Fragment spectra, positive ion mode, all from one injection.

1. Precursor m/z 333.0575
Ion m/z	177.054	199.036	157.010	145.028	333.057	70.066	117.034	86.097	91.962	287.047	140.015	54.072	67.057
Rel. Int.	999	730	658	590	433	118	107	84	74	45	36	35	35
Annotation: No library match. Candidate ion formulas, none certain: C12H17N2O5S2+ (86% of fragment height). If right, neutral C12H16N2O5S2, [M+H]+. Under C12H17N2O5S2+: fragments: 177.054 C10H9O3+, 145.028 C9H5O2+, 117.034 C8H5O+, 91.962 CH2NS2+, 86.097 C5H12N+, 70.066 C4H8N+. Retention 1.5 min.

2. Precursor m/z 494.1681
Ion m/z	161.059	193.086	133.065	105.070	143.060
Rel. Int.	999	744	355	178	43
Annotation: Likely formula C20H28O11S ([M+NH4]+, ion C20H32NO11S+). This ion alone may not settle the call. Retention 1.5 min.
Annotated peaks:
  193.086 = C11H13O3+
  161.059 = C10H9O2+
  133.065 = C9H9O+
  105.070 = C8H9+

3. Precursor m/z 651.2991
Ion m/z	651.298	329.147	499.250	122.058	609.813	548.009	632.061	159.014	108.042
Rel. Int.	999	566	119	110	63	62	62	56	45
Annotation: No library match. Candidate ion formulas, none certain: C33H47O13+ (71% of fragment height). Retention 1.5 min.

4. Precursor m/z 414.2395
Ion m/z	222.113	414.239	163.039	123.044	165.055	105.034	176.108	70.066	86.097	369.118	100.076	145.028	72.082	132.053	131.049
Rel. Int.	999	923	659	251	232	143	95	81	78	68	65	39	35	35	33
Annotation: Likely formula C23H31N3O4 ([M+H]+, ion C23H32N3O4+). Likely class: Benzene and substituted derivatives. Retention 1.4 min.
Chance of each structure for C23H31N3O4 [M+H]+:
  O=C(CCc1ccc(O)c(O)c1)NCCCNCCCCNC(=O)c1ccccc1 (in silico) (0.20)
  something else (0.80)
Annotated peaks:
  414.239 = C23H32N3O4+ precursor
  222.113 = C12H16NO3+
  176.108 = C11H14NO+
  165.055 = C9H9O3+
  163.039 = C9H7O3+
  123.044 = C7H7O2+
  105.034 = C7H5O+
  100.076 = C5H10NO+
  86.097 = C5H12N+
  70.066 = C4H8N+

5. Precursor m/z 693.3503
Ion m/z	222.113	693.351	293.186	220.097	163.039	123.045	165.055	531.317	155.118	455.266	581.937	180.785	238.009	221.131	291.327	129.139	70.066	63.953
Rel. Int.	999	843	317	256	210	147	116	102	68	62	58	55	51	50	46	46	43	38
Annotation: Likely O=C(C=Cc1ccc(O)c(O)c1)NCCCN(CCCCNCCCNC(=O)CCc1ccc(O)c(O)c1)C(=O)CCc1ccc(O)c(O)c1 (C37H48N4O9, [M+H]+). Likely class: Phenols. Retention 1.4 min.
Chance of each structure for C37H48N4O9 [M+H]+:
  O=C(C=Cc1ccc(O)c(O)c1)NCCCN(CCCCNCCCNC(=O)CCc1ccc(O)c(O)c1)C(=O)CCc1ccc(O)c(O)c1 (0.76)
  something else (0.24)
Annotated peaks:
  693.351 = C37H49N4O9+ precursor
  531.317 = C28H43N4O6+
  293.186 = C16H25N2O3+ (piece *CCCCNCCCNC(=O)CCc1ccc(O)c(O)c1)
  222.113 = C12H16NO3+
  220.097 = C12H14NO3+
  165.055 = C9H9O3+
  163.039 = C9H7O3+ caffeoyl acylium
  155.118 = C8H15N2O+
  129.139 = C7H17N2+
  123.045 = C7H7O2+ (piece *Cc1ccc(O)c(O)c1)
  70.066 = C4H8N+

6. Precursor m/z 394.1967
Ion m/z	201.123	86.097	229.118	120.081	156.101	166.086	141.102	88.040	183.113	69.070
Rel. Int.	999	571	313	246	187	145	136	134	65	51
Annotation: Tentatively Asp-Ile-Phe, CCC(C)C(NC(=O)C(N)CC(=O)O)C(=O)NC(Cc1ccccc1)C(=O)O or a related isomer (C19H27N3O6, [M+H]+). Likely class: Polypeptides. Retention 1.6 min.
Chance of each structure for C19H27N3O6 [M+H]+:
  Asp-Ile-Phe, CCC(C)C(NC(=O)C(N)CC(=O)O)C(=O)NC(Cc1ccccc1)C(=O)O (0.52)
  Asp-Leu-Phe, CC(C)CC(NC(=O)C(N)CC(=O)O)C(=O)NC(Cc1ccccc1)C(=O)O (0.07)
  something else (0.41)
Annotated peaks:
  229.118 = C10H17N2O4+
  201.123 = C9H17N2O3+
  183.113 = C9H15N2O2+
  166.086 = C9H12NO2+
  156.101 = C8H14NO2+
  141.102 = C7H13N2O+
  120.081 = C8H10N+
  88.040 = C3H6NO2+
  86.097 = C5H12N+
  69.070 = C5H9+

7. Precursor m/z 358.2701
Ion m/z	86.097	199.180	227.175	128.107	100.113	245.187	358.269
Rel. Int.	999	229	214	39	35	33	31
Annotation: Likely formula C18H35N3O4 ([M+H]+, ion C18H36N3O4+). Retention 1.7 min.
Chance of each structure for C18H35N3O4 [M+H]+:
  Leu-leu-leu, CC(C)CC(N)C(=O)NC(CC(C)C)C(=O)NC(CC(C)C)C(=O)O (0.15)
  Ile-Ile-Ile, CCC(C)C(N)C(=O)NC(C(=O)NC(C(=O)O)C(C)CC)C(C)CC (0.04)
  something else (0.81)
Annotated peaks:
  358.269 = C18H36N3O4+ precursor
  227.175 = C12H23N2O2+
  199.180 = C11H23N2O+
  86.097 = C5H12N+

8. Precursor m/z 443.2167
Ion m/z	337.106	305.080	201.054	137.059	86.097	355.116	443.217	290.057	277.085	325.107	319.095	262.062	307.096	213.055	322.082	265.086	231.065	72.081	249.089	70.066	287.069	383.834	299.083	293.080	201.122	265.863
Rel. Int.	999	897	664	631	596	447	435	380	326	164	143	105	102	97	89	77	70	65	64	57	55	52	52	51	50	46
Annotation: Best ion formula, uncertain: C24H31N2O6+. Retention 1.5 min.

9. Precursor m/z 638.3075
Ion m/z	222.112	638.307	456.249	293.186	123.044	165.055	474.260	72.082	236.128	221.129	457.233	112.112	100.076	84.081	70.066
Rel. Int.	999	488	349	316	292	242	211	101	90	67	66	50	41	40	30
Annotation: Tentatively O=C(CCc1ccc(O)c(O)c1)NCCCCN(CCCNC(=O)CCc1ccc(O)c(O)c1)C(=O)CCc1ccc(O)c(O)c1 (C34H43N3O9, [M+H]+). Likely class: Phenols. Retention 1.7 min.
Chance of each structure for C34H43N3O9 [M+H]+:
  O=C(CCc1ccc(O)c(O)c1)NCCCCN(CCCNC(=O)CCc1ccc(O)c(O)c1)C(=O)CCc1ccc(O)c(O)c1 (0.56)
  O=C(CCc1ccc(O)c(O)c1)NCCCNCCCCN(C(=O)CCc1ccc(O)c(O)c1)C(=O)CCc1ccc(O)c(O)c1 (in silico) (0.03)
  something else (0.41)
Annotated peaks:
  638.307 = C34H44N3O9+ precursor
  474.260 = C25H36N3O6+
  457.233 = C25H33N2O6+
  456.249 = C25H34N3O5+
  293.186 = C16H25N2O3+
  236.128 = C13H18NO3+
  222.112 = C12H16NO3+
  221.129 = C12H17N2O2+
  165.055 = C9H9O3+
  123.044 = C7H7O2+
  112.112 = C7H14N+
  100.076 = C5H10NO+
  72.082 = C4H10N+

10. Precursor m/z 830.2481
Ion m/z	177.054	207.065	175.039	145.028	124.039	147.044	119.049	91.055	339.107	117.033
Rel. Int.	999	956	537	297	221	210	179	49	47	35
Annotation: Best ion formula, uncertain: C39H44NO19+. Retention 1.6 min.
Annotated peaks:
  339.107 = C16H19O8+
  207.065 = C11H11O4+
  177.054 = C10H9O3+
  175.039 = C10H7O3+
  147.044 = C9H7O2+
  145.028 = C9H5O2+
  124.039 = C6H6NO2+
  119.049 = C8H7O+
  91.055 = C7H7+

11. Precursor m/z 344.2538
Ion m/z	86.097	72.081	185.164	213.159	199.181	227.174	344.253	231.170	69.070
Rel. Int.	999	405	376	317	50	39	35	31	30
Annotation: Tentatively Val-Leu-Ile, CCC(C)C(NC(=O)C(CC(C)C)NC(=O)C(N)C(C)C)C(=O)O or a related isomer (C17H33N3O4, [M+H]+). Likely class: Polypeptides. Retention 1.4 min.
Chance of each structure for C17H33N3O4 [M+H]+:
  Val-Ile-Ile, CCC(C)C(NC(=O)C(NC(=O)C(N)C(C)C)C(C)CC)C(=O)O (0.06)
  Val-Ile-Leu, CCC(C)C(NC(=O)C(N)C(C)C)C(=O)NC(CC(C)C)C(=O)O (0.04)
  Val-Leu-Ile, CCC(C)C(NC(=O)C(CC(C)C)NC(=O)C(N)C(C)C)C(=O)O (0.03)
  something else (0.87)
Annotated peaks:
  344.253 = C17H34N3O4+ precursor
  213.159 = C11H21N2O2+
  199.181 = C11H23N2O+
  185.164 = C10H21N2O+
  86.097 = C5H12N+
  72.081 = C4H10N+

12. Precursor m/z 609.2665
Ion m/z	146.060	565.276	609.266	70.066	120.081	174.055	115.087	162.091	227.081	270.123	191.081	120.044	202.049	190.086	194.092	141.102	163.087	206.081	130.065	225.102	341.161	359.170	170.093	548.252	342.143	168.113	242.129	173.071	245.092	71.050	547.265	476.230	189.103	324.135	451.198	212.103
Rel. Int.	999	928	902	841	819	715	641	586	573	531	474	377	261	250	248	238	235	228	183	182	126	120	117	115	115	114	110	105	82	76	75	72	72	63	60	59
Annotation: Likely formula C30H36N6O8 ([M+H]+, ion C30H37N6O8+). Retention 1.7 min.
Annotated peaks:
  609.266 = C30H37N6O8+ precursor
  565.276 = C29H37N6O6+ loss of CO2
  548.252 = C29H34N5O6+ loss of CH3NO2
  451.198 = C24H27N4O5+
  324.135 = C18H18N3O3+
  270.123 = C15H16N3O2+
  245.092 = C13H13N2O3+
  242.129 = C14H16N3O+
  227.081 = C13H11N2O2+
  225.102 = C14H13N2O+
  212.103 = C9H14N3O3+
  206.081 = C11H12NO3+
  202.049 = C11H8NO3+
  194.092 = C9H12N3O2+
  191.081 = C10H11N2O2+
  190.086 = C11H12NO2+
  189.103 = C11H13N2O+
  174.055 = C10H8NO2+
  173.071 = C10H9N2O+
  170.093 = C7H12N3O2+
  168.113 = C8H14N3O+
  163.087 = C9H11N2O+
  162.091 = C10H12NO+
  146.060 = C9H8NO+
  141.102 = C7H13N2O+
  130.065 = C9H8N+
  120.081 = C8H10N+
  120.044 = C7H6NO+
  115.087 = C5H11N2O+
  71.050 = C4H7O+
  70.066 = C4H8N+

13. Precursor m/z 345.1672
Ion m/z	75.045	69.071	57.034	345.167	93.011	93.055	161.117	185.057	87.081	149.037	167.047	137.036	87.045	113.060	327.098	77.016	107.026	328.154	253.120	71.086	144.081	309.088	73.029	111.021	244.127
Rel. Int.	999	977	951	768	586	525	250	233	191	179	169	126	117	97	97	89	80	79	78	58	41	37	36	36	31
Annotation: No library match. Candidate ion formulas, none certain: C13H30O8P+ (92% of fragment height). Low-mass fragments fit 93.055 C3H9O3+, 87.081 C5H11O+, 87.045 C4H7O2+, 75.045 C3H7O2+, 71.086 C5H11+, 69.071 C5H9+, 57.034 C3H5O+. Retention 1.7 min.

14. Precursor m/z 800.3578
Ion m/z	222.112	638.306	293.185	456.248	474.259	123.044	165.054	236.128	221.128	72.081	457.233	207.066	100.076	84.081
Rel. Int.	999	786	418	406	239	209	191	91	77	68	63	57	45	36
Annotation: Likely formula C40H53N3O14 ([M+H]+, ion C40H54N3O14+). Likely class: Phenols. Retention 1.5 min.
Annotated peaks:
  474.259 = C25H36N3O6+
  457.233 = C25H33N2O6+
  456.248 = C25H34N3O5+
  293.185 = C16H25N2O3+
  236.128 = C13H18NO3+
  222.112 = C12H16NO3+
  221.128 = C12H17N2O2+
  207.066 = C11H11O4+
  165.054 = C9H9O3+
  123.044 = C7H7O2+
  100.076 = C5H10NO+
  72.081 = C4H10N+

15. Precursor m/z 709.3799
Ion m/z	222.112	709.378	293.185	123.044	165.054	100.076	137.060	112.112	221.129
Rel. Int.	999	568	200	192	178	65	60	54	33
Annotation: Best ion formula, uncertain: C38H53N4O9+. Retention 1.6 min.
Annotated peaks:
  709.378 = C38H53N4O9+ precursor
  293.185 = C16H25N2O3+
  222.112 = C12H16NO3+
  165.054 = C9H9O3+
  137.060 = C8H9O2+
  123.044 = C7H7O2+
  112.112 = C7H14N+
  100.076 = C5H10NO+

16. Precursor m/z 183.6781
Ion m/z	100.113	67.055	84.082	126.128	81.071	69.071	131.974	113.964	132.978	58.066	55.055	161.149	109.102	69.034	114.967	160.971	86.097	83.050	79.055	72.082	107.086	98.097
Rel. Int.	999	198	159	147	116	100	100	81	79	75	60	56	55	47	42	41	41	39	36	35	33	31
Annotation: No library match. No confident formula. Retention 1.6 min.

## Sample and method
Acquired on: Orbitrap
Run type: pooled QC
Tags: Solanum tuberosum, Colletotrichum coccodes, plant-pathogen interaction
